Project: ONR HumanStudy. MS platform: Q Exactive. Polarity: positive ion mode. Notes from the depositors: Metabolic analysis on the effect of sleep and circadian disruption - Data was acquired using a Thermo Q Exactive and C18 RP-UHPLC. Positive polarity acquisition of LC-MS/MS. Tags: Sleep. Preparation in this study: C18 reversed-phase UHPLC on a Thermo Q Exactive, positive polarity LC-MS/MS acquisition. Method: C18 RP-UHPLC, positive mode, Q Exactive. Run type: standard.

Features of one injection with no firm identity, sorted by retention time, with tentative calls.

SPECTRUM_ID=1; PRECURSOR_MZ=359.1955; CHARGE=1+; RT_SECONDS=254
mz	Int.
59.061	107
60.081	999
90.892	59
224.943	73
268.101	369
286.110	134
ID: No confident match or formula.

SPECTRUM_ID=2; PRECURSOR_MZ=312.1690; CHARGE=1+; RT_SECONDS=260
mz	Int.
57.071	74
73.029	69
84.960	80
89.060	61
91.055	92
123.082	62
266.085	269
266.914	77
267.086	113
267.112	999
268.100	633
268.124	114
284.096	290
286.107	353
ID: Mass differences fit C2H7N to 267.112.

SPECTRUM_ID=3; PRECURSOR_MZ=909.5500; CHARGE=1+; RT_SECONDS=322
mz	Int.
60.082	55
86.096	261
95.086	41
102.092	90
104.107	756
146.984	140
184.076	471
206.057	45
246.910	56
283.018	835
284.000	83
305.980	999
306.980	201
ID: No annotation.

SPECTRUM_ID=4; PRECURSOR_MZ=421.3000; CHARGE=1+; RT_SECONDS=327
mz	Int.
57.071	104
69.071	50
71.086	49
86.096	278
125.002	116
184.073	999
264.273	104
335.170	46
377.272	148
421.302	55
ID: Unassigned.

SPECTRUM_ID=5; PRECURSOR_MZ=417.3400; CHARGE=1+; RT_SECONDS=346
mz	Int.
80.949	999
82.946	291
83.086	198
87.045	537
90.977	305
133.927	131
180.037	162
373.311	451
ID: Unknown.

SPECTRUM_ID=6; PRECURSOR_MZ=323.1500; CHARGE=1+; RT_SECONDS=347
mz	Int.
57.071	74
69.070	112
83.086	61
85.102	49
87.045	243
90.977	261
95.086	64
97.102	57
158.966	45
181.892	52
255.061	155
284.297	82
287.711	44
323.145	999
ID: Unknown.

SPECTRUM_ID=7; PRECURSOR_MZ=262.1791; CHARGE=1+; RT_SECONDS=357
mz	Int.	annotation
57.071	36	C4H9+
58.063	47
58.066	247	C3H8N+
60.092	26
80.948	27
104.912	24
181.951	33
189.093	53
262.179	999	C16H24NO2+ (precursor)
ID: Ion formula probably C16H24NO2+.

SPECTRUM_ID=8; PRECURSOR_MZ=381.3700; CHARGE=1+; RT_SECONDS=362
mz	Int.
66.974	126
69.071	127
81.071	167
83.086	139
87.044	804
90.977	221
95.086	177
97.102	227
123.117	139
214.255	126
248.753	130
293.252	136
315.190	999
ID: No annotation.
